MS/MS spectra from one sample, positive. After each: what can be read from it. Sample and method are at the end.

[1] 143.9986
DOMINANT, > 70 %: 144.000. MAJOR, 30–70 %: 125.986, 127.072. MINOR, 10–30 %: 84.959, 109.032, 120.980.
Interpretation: Tentative composition C3H8Cl2NO+. A better scan would help confirm this. Retention time: 1.9 min.

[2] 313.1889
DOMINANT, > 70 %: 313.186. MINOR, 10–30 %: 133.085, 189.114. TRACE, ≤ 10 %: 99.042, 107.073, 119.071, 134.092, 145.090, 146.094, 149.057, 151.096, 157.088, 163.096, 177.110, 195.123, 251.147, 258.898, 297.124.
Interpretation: Ion formula C13H29O8+; adduct and structure open. A better scan would help confirm this. Retention time: 1.9 min.

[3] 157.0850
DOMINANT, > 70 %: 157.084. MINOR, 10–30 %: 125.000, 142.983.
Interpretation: Tentative composition C6H14NaO3+. A better scan would help confirm this. Retention time: 1.9 min.

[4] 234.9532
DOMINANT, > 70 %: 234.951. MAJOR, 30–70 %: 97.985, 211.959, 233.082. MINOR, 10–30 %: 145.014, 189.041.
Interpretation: Reads as inorganic or metal-containing ion. A better scan would help confirm this. Retention time: 1.9 min.

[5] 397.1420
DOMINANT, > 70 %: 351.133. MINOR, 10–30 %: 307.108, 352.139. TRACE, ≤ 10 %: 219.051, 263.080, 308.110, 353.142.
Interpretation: Candidate ion formulas, none certain: C21H21N2O6+, score 0.51. If right, neutral C21H20N2O6, [M+H]+. Assuming C21H21N2O6+: fragments: 351.133 C20H19N2O4+, 307.108 C18H15N2O3+, 263.080 C16H11N2O2+. Retention time: 2.0 min.

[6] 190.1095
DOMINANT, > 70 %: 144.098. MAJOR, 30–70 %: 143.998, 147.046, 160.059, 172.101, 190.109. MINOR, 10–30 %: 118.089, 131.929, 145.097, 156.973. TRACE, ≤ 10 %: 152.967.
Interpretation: Tentative composition C8H16NO4+. A better scan would help confirm this. Some main peaks are unassigned, so the spectrum may be mixed. Retention time: 2.0 min.

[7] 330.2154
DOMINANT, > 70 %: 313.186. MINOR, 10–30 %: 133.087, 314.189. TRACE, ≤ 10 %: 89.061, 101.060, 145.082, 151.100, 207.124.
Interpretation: Tentative composition C13H32NO8+. This ion alone may not settle the call. Retention time: 2.0 min.
Fragment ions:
- m/z 101.060 C5H9O2+
- m/z 133.087 C6H13O3+ loss of C7H19NO5
- m/z 313.186 C13H29O8+ loss of NH3

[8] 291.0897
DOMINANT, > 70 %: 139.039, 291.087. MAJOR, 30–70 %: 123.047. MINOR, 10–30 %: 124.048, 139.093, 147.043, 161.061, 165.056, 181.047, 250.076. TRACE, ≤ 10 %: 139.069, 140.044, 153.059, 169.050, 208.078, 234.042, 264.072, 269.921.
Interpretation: [M+H]+ of C15H14O6; a weak lead is epicatechin, Oc1cc(O)c2c(c1)OC(c1ccc(O)c(O)c1)C(O)C2 or something close to it. A better scan would help confirm this. Retention time: 2.1 min.
Fragment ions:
- m/z 139.039 C7H7O3+ loss of C8H8O3
- m/z 147.043 C9H7O2+ loss of C6H8O4
- m/z 161.061 C10H9O2+ loss of C5H6O4
- m/z 165.056 C9H9O3+ loss of C6H6O3
- m/z 169.050 C8H9O4+ loss of C7H6O2
- m/z 291.087 C15H15O6+ precursor
Structure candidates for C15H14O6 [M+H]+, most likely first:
- epicatechin, Oc1cc(O)c2c(c1)OC(c1ccc(O)c(O)c1)C(O)C2, p=0.32
- 2-(2,3-dihydroxyphenyl)-3,4-dihydro-2H-chromene-3,5,7-triol, Oc1cc(O)c2c(c1)OC(c1cccc(O)c1O)C(O)C2, p=0.06
- something else, p=0.62

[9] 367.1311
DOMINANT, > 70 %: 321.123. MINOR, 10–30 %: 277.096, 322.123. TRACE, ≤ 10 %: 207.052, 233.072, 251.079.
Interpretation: Losses from the precursor: CH2O2 to 321.123. Candidate ion formulas, none certain: C20H19N2O5+, score 0.69. If right, neutral C20H18N2O5, [M+H]+. Assuming C20H19N2O5+: assigned ions: 321.123 C19H17N2O3+, 277.096 C17H13N2O2+, 233.072 C15H9N2O+. Retention time: 2.1 min.

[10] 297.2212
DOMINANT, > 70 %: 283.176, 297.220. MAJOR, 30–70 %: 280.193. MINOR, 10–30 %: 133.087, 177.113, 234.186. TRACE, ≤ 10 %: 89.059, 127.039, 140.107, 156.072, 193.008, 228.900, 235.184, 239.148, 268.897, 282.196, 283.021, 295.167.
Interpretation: Tentative composition C16H29N2O3+. A better scan would help confirm this. Retention time: 2.1 min.

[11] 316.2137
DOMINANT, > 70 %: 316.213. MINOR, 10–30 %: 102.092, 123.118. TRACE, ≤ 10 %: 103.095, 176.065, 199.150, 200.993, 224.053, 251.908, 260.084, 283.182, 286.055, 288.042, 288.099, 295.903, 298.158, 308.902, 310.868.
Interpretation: Tentative composition C16H30NO5+. A better scan would help confirm this. Retention time: 2.1 min.

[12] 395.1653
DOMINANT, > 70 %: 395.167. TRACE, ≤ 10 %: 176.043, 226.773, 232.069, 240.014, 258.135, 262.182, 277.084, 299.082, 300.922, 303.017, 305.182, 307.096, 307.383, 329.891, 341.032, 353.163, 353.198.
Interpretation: Tentative composition C15H32KO9+. This ion alone may not settle the call. Retention time: 2.2 min.

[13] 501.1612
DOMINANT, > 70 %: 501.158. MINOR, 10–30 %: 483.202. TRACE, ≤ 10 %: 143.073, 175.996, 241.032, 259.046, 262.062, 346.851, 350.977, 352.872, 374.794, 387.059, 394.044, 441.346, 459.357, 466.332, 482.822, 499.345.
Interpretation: Ion formula C20H30NaO13+; adduct and structure open. This ion alone may not settle the call. Retention time: 2.2 min.

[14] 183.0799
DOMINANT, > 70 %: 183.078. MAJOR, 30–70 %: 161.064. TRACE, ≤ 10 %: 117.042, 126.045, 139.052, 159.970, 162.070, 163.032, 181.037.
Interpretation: Reads as inorganic or metal-containing ion. A better scan would help confirm this. Retention time: 2.3 min.

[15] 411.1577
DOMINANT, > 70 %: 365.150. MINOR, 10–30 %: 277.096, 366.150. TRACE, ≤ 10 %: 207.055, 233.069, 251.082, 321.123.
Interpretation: Losses from the precursor: CH2O2 to 365.150. Candidate ion formulas, none certain: C22H23N2O6+, score 0.60; C19H27N2O6S+, score 0.30. If right, neutral C22H22N2O6, [M+H]+. Assuming C22H23N2O6+: main product ions: 365.150 C21H21N2O4+, 321.123 C19H17N2O3+, 277.096 C17H13N2O2+, 251.082 C15H11N2O2+, 233.069 C15H9N2O+, 207.055 C13H7N2O+. Retention time: 2.3 min.

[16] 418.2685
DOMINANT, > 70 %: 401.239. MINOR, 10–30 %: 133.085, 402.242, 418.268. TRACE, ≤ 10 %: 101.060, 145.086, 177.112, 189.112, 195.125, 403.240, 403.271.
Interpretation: C17H40NO10+; most likely C17H36O10 as [M+NH4]+. No structure assigned. Retention time: 2.3 min.
Fragment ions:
- m/z 101.060 C5H9O2+
- m/z 133.085 C6H13O3+
- m/z 145.086 C7H13O3+
- m/z 189.112 C9H17O4+
- m/z 401.239 C17H37O10+ loss of NH3
- m/z 418.268 C17H40NO10+ precursor
Structure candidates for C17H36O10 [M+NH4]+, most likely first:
- OCCOCCOCCOCCOCC(O)COCCOCCOCCO (in silico), p=0.06
- OCCOCCOCCOCCOCCOCC(O)COCCOCCO (in silico), p=0.05
- something else, p=0.89

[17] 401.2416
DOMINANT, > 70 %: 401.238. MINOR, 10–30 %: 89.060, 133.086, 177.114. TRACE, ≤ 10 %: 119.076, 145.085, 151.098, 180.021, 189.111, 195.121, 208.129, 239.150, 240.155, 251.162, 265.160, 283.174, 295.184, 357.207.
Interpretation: Tentative composition C17H37O10+. Retention time: 2.4 min.
Fragment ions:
- m/z 89.060 C4H9O2+
- m/z 133.086 C6H13O3+
- m/z 145.085 C7H13O3+
- m/z 151.098 C6H15O4+
- m/z 177.114 C8H17O4+
- m/z 189.111 C9H17O4+
- m/z 195.121 C8H19O5+
- m/z 239.150 C10H23O6+ loss of C7H14O4
- m/z 251.162 C15H23O3+ loss of C2H14O7
- m/z 283.174 C12H27O7+ loss of C5H10O3
- m/z 401.238 C17H37O10+ precursor
Structure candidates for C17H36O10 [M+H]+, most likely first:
- OCCOCCOCC(COCCO)(COCCO)COCCOCCO, p=0.38
- OCCOCCOCCOCC(CO)(COCCO)COCCOCCO, p=0.08
- COC(O)COCCOCCOCCOCCOCCOCCOCCO, p=0.04
- something else, p=0.50

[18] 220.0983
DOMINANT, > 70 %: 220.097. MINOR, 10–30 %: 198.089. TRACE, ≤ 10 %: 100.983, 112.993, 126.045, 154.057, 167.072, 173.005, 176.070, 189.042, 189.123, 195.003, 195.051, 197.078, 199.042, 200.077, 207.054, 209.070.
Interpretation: Tentative composition C12H14NO3+. A better scan would help confirm this. Retention time: 2.4 min.

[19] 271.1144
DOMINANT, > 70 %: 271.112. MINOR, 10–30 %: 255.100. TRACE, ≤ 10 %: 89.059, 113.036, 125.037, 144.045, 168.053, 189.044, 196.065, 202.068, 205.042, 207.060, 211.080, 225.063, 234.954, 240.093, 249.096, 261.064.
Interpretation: Low-mass fragments fit 89.059 C4H9O2+. Often a marker: 89.059 (polyethylene glycol unit); isomers are possible. Retention time: 2.4 min.

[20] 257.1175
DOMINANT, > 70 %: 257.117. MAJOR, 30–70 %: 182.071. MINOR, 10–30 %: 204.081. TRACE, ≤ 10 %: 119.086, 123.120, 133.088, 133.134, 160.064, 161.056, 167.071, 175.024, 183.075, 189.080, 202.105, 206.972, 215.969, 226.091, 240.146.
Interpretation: Tentative composition C16H17O3+. Retention time: 2.4 min.

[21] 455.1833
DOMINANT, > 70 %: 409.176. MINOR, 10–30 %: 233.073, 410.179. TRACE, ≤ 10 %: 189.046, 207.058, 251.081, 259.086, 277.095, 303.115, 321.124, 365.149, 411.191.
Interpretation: Reads as metal adduct ion. Retention time: 2.4 min.

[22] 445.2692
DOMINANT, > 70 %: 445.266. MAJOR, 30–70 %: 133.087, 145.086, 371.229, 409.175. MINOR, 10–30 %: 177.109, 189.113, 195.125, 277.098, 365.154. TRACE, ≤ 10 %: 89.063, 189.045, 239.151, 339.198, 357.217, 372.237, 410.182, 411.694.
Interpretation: Tentative composition C19H41O11+. A better scan would help confirm this. Retention time: 2.5 min.
Fragment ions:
- m/z 133.087 C6H13O3+
- m/z 145.086 C7H13O3+
- m/z 189.113 C9H17O4+
- m/z 239.151 C10H23O6+
- m/z 339.198 C15H31O8+ loss of C4H10O3
- m/z 371.229 C16H35O9+ loss of C3H6O2
- m/z 445.266 C19H41O11+ precursor
Structure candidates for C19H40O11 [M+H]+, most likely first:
- OCCOCCOCCOCCOCCOCCOCCOCCOCCOCO, p=0.15
- OCCOCCOCCOCC(COCCOCCOCCO)OCCOCCO, p=0.10
- COC(O)COCCOCCOCCOCCOCCOCCOCCOCCO, p=0.04
- something else, p=0.71

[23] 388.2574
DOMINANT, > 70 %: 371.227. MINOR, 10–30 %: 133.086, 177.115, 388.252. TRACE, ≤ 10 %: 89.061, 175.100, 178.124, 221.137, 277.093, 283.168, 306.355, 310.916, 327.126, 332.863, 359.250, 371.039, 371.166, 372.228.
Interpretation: Low-mass fragments fit 89.061 C4H9O2+. Candidate ion formulas, none certain: C20H35N3NaO3+, score 0.16. Retention time: 2.5 min.

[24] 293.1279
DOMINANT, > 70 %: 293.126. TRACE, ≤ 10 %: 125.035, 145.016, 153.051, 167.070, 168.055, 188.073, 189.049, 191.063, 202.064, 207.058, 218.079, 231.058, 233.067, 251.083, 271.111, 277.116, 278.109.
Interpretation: Losses from the precursor: C3H6 to 251.083, C3H9NO2 to 202.064. Retention time: 2.5 min.

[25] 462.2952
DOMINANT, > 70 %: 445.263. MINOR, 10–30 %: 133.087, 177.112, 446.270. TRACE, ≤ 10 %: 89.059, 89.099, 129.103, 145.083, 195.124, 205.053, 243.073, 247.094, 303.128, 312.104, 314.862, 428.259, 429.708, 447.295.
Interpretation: Tentative composition C19H44NO11+. This ion alone may not settle the call. Retention time: 2.5 min.
Fragment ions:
- m/z 89.059 C4H9O2+
- m/z 133.087 C6H13O3+
- m/z 177.112 C8H17O4+
- m/z 195.124 C8H19O5+
- m/z 243.073 C7H15O9+
- m/z 247.094 C14H15O4+
- m/z 303.128 C10H23O10+ loss of C9H21NO
- m/z 445.263 C19H41O11+ loss of NH3

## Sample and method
Organism or sample type: Homo sapiens
MS platform: maXis
Study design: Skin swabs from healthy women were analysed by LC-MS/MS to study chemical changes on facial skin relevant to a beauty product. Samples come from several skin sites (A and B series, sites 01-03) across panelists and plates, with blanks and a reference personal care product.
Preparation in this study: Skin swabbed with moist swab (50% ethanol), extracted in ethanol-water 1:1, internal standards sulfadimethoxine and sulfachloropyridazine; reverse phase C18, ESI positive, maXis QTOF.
Method: C18 reverse phase, ESI positive, maXis
Extract: ethanol-water 1:1
Material: facial skin swab
Clinical group: healthy
Study: Shiseido skin samples
MassIVE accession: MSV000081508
